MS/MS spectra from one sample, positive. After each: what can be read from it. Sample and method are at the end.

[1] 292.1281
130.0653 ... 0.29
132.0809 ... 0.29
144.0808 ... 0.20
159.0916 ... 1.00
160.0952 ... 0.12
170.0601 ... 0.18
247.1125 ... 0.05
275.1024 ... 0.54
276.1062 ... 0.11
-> [M+H]+ of C14H17N3O4; probably Trp-Ser, NC(Cc1c[nH]c2ccccc12)C(=O)NC(CO)C(=O)O or a near isomer. Class: Carboxylic acids and derivatives. Observed at 0.7 min.
Peaks: 275.1024 C14H15N2O4+ (NH3 lost) | 170.0601 C11H8NO+ | 159.0916 C10H11N2+ | 144.0808 C10H10N+ | 132.0809 C9H10N+ | 130.0653 C9H8N+
Chance of each structure for C14H17N3O4 [M+H]+: Trp-Ser, NC(Cc1c[nH]c2ccccc12)C(=O)NC(CO)C(=O)O (0.73) | something else (0.27)

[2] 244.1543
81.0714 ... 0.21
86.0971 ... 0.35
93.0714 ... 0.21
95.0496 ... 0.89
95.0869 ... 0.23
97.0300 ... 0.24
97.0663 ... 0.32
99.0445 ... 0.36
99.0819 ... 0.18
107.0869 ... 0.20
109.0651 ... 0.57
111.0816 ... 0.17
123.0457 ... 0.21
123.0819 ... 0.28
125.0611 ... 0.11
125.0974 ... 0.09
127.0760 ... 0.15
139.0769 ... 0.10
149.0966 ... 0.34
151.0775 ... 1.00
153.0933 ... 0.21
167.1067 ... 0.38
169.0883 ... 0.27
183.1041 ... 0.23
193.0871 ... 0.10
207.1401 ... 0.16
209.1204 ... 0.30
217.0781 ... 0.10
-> Ion formula C12H22NO4+; adduct and structure open. Observed at 1.5 min.

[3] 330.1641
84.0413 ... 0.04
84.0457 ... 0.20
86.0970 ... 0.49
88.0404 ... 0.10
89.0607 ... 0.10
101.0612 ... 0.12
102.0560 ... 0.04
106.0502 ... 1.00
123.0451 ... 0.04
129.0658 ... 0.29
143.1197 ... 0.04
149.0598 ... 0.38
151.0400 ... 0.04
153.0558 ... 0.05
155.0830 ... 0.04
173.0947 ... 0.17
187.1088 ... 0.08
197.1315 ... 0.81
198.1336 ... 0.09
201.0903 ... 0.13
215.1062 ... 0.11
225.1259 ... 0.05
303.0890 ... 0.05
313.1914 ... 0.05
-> By mass alone: 129.0658 C5H9N2O2+, 106.0502 C3H8NO3+, 86.0970 C5H12N+. Observed at 1.3 min.

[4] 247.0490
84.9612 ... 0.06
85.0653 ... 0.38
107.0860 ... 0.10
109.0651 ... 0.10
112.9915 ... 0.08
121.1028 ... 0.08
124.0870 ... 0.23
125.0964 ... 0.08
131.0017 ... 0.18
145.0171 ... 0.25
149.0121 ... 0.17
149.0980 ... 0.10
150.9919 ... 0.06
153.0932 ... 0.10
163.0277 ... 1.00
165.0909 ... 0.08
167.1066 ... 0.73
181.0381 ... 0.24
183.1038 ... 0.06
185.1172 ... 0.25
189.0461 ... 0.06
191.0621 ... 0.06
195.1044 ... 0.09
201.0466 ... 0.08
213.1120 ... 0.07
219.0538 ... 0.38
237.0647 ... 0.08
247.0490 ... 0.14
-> Precursor loses CO to 219.0538. By mass alone: 124.0870 C6H10N3+, 109.0651 C7H9O+, 85.0653 C5H9O+. Observed at 1.5 min.

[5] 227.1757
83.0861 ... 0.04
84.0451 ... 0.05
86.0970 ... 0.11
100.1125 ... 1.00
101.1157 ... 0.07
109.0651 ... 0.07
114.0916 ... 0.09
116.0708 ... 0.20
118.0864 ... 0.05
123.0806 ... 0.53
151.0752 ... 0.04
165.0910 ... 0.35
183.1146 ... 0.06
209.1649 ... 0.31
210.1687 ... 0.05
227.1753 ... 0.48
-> Ion C12H23N2O2+, likely [M+H]+ of C12H22N2O2; structure open. Observed at 1.4 min.
Peaks: 227.1753 precursor | 209.1649 C12H21N2O+ (H2O lost) | 118.0864 C5H12NO2+ | 116.0708 C5H10NO2+ | 114.0916 C6H12NO+ | 109.0651 C7H9O+ | 100.1125 C6H14N+ | 86.0970 C5H12N+ | 84.0451 C4H6NO+ | 83.0861 C6H11+
Chance of each structure for C12H22N2O2 [M+H]+: 1,8-diazacyclotetradecane-2,7-dione, O=C1CCCCC(=O)NCCCCCCN1 (0.36) | something else (0.64)

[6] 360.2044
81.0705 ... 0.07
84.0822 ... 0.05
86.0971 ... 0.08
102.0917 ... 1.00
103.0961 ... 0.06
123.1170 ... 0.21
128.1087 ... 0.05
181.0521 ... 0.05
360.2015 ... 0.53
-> By mass alone: 123.1170 C9H15+, 102.0917 C5H12NO+, 86.0971 C5H12N+, 81.0705 C6H9+. Formula candidates: C16H31N3O4P+, score 0.19. Observed at 1.4 min.

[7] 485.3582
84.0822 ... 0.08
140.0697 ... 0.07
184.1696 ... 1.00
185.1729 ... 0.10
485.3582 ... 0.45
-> Ion formula C26H49N2O6+; adduct and structure open. This scan alone may not settle the call. Observed at 0.7 min.
Peaks: 485.3582 precursor | 184.1696 C11H22NO+

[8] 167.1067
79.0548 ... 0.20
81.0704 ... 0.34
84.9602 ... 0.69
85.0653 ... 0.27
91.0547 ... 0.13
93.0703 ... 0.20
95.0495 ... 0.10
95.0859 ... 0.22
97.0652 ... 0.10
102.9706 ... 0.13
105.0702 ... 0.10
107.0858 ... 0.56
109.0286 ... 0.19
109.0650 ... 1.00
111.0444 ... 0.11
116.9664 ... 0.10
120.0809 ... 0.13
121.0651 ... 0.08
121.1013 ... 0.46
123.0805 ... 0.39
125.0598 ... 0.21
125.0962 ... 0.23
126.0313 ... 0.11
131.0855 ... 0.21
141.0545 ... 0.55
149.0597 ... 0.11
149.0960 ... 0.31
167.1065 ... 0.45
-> Precursor loses H2O to 149.0960, C2H2O to 125.0962, CH2O2 to 121.1013, C2H4O2 to 107.0858. By mass alone: 149.0960 C10H13O+, 125.0962 C8H13O+, 125.0598 C7H9O2+, 121.1013 C9H13+, 121.0651 C8H9O+, 120.0809 C8H10N+, 111.0444 C6H7O2+, 109.0650 C7H9O+, 109.0286 C6H5O2+, 107.0858 C8H11+, 105.0702 C8H9+, 97.0652 C6H9O+, 95.0859 C7H11+, 95.0495 C6H7O+, 93.0703 C7H9+, 91.0547 C7H7+, 85.0653 C5H9O+, 81.0704 C6H9+, 79.0548 C6H7+. Observed at 1.5 min.

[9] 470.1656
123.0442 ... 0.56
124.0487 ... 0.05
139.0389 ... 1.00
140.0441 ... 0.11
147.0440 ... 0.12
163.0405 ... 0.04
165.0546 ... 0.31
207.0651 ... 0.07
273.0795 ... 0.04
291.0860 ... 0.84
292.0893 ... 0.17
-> [M+NH4]+ of C21H24O11; a weak lead is Catechin 7-O-glucopyranoside, OCC1OC(Oc2cc(O)c3c(c2)OC(c2ccc(O)c(O)c2)C(O)C3)C(O)C(O)C1O or something close to it. Class: Flavonoids. Observed at 1.5 min.
Peaks: 291.0860 C15H15O6+ | 207.0651 C11H11O4+ | 165.0546 C9H9O3+ | 147.0440 C9H7O2+ | 139.0389 C7H7O3+ | 123.0442 C7H7O2+
Chance of each structure for C21H24O11 [M+NH4]+: Catechin 7-O-glucopyranoside, OCC1OC(Oc2cc(O)c3c(c2)OC(c2ccc(O)c(O)c2)C(O)C3)C(O)C(O)C1O (0.38) | Catechin 3-O-glucose, OCC1OC(OC2Cc3c(O)cc(O)cc3OC2c2ccc(O)c(O)c2)C(O)C(O)C1O (0.11) | Catechin-5-O-glucoside, OCC1OC(Oc2cc(O)cc3c2CC(O)C(c2ccc(O)c(O)c2)O3)C(O)C(O)C1O (0.10) | Catechin 3'-glucoside, OCC1OC(Oc2cc(C3Oc4cc(O)cc(O)c4CC3O)ccc2O)C(O)C(O)C1O (0.04) | Catechin 4'-O-glucopyranoside, OCC1OC(Oc2ccc(C3Oc4cc(O)cc(O)c4CC3O)cc2O)C(O)C(O)C1O (0.04) | something else (0.33)

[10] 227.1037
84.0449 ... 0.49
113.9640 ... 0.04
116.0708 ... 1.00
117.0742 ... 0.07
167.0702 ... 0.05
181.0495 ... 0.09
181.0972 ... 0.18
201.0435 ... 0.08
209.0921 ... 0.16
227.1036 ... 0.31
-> Ion C10H15N2O4+, likely [M+H]+ of C10H14N2O4; structure open. Class: Carboxylic acids and derivatives. This scan alone may not settle the call. Observed at 0.6 min.
Peaks: 227.1036 precursor | 209.0921 C10H13N2O3+ (H2O lost) | 181.0972 C9H13N2O2+ (CH2O2 lost) | 181.0495 C9H9O4+ (CH6N2 lost) | 167.0702 C9H11O3+ (CH4N2O lost) | 116.0708 C5H10NO2+ | 84.0449 C4H6NO+

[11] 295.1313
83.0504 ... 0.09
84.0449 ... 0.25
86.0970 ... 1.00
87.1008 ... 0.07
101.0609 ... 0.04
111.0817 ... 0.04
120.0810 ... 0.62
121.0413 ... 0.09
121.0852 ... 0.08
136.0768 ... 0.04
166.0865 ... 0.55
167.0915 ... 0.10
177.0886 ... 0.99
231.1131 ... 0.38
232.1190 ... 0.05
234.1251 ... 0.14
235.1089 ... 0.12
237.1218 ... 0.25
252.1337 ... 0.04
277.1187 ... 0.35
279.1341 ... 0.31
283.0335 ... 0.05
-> By mass alone: 120.0810 C8H10N+, 86.0970 C5H12N+, 84.0449 C4H6NO+. Observed at 1.3 min.

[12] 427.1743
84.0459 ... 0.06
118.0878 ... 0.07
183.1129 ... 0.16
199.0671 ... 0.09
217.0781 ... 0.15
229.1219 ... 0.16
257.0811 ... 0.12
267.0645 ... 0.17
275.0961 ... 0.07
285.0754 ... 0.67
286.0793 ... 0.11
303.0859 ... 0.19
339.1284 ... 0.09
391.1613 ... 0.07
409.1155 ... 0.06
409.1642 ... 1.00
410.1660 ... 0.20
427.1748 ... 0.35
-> Precursor loses H2O to 409.1642. Observed at 1.0 min.

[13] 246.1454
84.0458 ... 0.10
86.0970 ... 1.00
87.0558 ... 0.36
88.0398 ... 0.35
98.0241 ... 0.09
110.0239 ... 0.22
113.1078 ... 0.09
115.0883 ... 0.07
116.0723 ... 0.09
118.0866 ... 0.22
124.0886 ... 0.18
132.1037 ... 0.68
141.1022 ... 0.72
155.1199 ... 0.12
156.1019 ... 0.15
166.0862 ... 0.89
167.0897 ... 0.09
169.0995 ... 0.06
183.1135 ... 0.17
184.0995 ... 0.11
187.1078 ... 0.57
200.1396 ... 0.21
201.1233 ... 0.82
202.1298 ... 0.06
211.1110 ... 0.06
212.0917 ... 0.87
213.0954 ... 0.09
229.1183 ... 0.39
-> Ion C10H20N3O4+, likely [M+H]+ of C10H19N3O4; structure open. Class: Carboxylic acids and derivatives. Observed at 0.7 min.
Peaks: 229.1183 C10H17N2O4+ (NH3 lost) | 201.1233 C9H17N2O3+ (CH3NO lost) | 200.1396 C9H18N3O2+ (CH2O2 lost) | 187.1078 C8H15N2O3+ (C2H5NO lost) | 183.1135 C9H15N2O2+ (CH5NO2 lost) | 166.0862 C9H12NO2+ (CH8N2O2 lost) | 156.1019 C8H14NO2+ (C2H6N2O2 lost) | 141.1022 C7H13N2O+ | 118.0866 C5H12NO2+ | 113.1078 C6H13N2+ | 110.0239 C5H4NO2+ | 98.0241 C4H4NO2+ | 88.0398 C3H6NO2+ | 87.0558 C3H7N2O+ | 86.0970 C5H12N+
Chance of each structure for C10H19N3O4 [M+H]+: Asn-Leu, CC(C)CC(NC(=O)C(N)CC(N)=O)C(=O)O (0.12) | Asparaginyl-Isoleucine, CCC(C)C(NC(=O)C(N)CC(N)=O)C(=O)O (0.04) | something else (0.84)

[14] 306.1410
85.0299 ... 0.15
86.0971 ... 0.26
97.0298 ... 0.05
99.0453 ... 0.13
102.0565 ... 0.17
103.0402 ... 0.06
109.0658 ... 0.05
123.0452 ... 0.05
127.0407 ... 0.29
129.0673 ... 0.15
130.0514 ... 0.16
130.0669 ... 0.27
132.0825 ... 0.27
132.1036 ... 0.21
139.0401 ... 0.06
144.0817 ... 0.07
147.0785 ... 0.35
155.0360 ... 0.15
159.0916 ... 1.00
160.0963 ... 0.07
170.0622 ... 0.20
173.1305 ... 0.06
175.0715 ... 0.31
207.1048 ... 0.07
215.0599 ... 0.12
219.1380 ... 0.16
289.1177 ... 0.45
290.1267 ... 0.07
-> By mass alone: 86.0971 C5H12N+. Observed at 0.8 min.

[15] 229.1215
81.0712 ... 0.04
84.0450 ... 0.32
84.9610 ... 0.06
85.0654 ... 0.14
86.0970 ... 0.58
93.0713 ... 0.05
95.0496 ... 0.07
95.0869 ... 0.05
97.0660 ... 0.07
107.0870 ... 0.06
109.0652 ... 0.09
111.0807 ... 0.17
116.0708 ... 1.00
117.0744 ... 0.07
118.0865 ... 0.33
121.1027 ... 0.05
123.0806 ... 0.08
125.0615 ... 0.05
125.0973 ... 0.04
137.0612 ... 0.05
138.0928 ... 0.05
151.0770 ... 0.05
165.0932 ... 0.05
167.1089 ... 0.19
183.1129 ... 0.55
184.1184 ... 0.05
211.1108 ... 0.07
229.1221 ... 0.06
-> By mass alone: 111.0807 C7H11O+, 109.0652 C7H9O+, 95.0496 C6H7O+, 86.0970 C5H12N+, 85.0654 C5H9O+. Observed at 1.3 min.

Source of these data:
Organism or sample type: Homo sapiens
Instrument: Q Exactive
Preparation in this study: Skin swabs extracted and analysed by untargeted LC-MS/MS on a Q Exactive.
Sample metadata: material: skin swab
Dataset: MS Person Group 2
MassIVE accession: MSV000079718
